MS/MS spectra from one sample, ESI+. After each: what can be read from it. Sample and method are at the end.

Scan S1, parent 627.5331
>50%: m/z 341.3046 [C21H41O3+]
15-50%: m/z 91.0539 [C7H7+], 95.0852 [C7H11+], 105.0697 [C8H9+], 109.1010 [C8H13+], 119.0854 [C9H11+], 133.1011 [C10H13+], 203.1793 [C15H23+], 627.5342 [precursor]
<15%: m/z 93.0695 [C7H9+], 97.1009 [C7H13+], 107.0854 [C8H11+], 117.0697 [C9H9+], 121.1011 [C9H13+], 123.1167 [C9H15+], 131.0854 [C10H11+], 137.1325 [C10H17+], 145.1012 [C11H13+], 147.1168 [C11H15+], 267.2680 [C18H35O+], 269.2262 [C20H29+], 395.3154 [C24H43O4+]
Ion formula probably C41H71O4+. Elutes at 1016 s.

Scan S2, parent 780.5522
>50%: m/z 184.0299
15-50%: m/z 720.4554, 721.4198
<15%: m/z 596.4672 [C38H62NO4+ (C6H17O4P lost)], 597.4761, 719.6254
Probably PC 36:5, C44H78NO8P, as [M+H]+. Elutes at 1018 s.

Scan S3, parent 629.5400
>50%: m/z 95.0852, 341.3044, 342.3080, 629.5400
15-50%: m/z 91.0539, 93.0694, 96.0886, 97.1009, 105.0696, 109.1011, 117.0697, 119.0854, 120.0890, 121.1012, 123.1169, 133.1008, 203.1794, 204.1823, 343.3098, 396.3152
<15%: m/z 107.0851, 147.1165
Ion formula probably C41H71O4+. The selected precursor is its M+2 isotope peak. Elutes at 1025 s.

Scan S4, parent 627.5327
>50%: m/z 341.3044 [C21H41O3+]
15-50%: m/z 91.0538 [C7H7+], 95.0852 [C7H11+], 105.0696 [C8H9+], 109.1009 [C8H13+], 119.0854 [C9H11+], 133.1011 [C10H13+], 203.1792 [C15H23+], 627.5339 [precursor]
<15%: m/z 93.0695 [C7H9+], 97.1008 [C7H13+], 107.0852 [C8H11+], 111.1166 [C8H15+], 117.0695 [C9H9+], 121.1009 [C9H13+], 123.1166 [C9H15+], 131.0852 [C10H11+], 145.1012 [C11H13+], 147.1168 [C11H15+], 267.2678 [C18H35O+], 269.2265 [C20H29+], 395.3139
Ion formula probably C41H71O4+. Elutes at 1027 s.

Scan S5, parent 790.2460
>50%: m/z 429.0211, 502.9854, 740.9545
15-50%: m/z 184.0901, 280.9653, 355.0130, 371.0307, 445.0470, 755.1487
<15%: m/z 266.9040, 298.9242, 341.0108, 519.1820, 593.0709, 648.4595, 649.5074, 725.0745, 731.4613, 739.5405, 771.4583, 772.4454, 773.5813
Likely siloxane background ion. This scan alone may not settle the call. Elutes at 1029 s.

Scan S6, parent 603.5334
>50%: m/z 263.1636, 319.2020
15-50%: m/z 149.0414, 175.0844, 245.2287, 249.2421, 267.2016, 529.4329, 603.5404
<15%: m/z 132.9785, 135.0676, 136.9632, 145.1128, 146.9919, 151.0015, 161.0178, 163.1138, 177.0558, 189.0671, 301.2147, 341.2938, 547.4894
Ion formula probably C39H71O4+. Much of the strong signal is not assigned to this ion. Elutes at 1042 s.

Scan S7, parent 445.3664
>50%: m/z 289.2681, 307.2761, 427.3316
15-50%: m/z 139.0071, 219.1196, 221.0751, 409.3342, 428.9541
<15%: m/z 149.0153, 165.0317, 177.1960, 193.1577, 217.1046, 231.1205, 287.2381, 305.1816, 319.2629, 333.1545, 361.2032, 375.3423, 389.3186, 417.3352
Ion formula probably C29H49O3+. This scan alone may not settle the call. Much of the strong signal is not assigned to this ion. Elutes at 1046 s.

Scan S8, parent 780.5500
>50%: m/z 183.9921 [C7H5O4P+•]
15-50%: m/z 720.4129
<15%: m/z 496.3600, 596.4890, 597.5193, 719.4335, 721.4301
Ion formula probably C44H79NO8P+. This scan alone may not settle the call. Elutes at 1048 s.

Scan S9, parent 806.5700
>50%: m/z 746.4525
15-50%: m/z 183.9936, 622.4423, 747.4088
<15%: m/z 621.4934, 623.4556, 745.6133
Ion formula probably C46H81NO8P+. Much of the strong signal is not assigned to this ion. Elutes at 1058 s.

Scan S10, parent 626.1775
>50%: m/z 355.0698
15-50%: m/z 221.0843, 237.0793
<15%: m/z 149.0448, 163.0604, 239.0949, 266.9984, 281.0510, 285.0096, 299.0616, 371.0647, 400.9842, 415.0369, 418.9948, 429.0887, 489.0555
Low-mass fragments fit 163.0604 C6H11O5+, 149.0448 C5H9O5+. Elutes at 1063 s.

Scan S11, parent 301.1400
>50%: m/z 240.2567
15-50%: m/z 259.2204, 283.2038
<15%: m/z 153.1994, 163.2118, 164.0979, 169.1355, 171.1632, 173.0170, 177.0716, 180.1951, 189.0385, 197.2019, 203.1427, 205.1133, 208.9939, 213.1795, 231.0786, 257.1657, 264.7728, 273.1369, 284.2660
The ion is C16H22NaO4+. Another ion of the same compound would help confirm this. Much of the strong signal is not assigned to this ion. Elutes at 1066 s.

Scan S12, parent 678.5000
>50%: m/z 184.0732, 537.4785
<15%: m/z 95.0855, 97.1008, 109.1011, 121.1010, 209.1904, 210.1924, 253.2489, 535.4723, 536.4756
Likely inorganic or metal-containing ion. This scan alone may not settle the call. Elutes at 1078 s.

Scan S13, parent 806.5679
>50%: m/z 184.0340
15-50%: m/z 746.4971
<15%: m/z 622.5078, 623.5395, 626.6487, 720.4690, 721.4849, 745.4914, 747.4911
Ion formula probably C46H81NO8P+. This scan alone may not settle the call. Elutes at 1081 s.

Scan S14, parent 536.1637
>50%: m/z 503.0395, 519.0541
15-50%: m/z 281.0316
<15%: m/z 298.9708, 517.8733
Likely siloxane background ion. This scan alone may not settle the call. Elutes at 1104 s.

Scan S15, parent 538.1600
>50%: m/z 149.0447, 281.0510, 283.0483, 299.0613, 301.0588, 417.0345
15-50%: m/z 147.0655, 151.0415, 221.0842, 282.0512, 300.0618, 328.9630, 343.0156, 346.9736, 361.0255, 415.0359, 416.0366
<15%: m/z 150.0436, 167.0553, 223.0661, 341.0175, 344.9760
Low-mass fragments fit 149.0447 C5H9O5+, 147.0655 C6H11O4+. Elutes at 1106 s.

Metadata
Organism: Homo sapiens
MS platform: LTQ Velos ETD
Study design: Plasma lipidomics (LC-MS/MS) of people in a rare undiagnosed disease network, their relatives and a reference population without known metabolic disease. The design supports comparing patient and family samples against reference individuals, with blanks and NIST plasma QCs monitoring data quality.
Material: blood plasma
Method: LC-MS/MS lipidomics positive mode
Clinical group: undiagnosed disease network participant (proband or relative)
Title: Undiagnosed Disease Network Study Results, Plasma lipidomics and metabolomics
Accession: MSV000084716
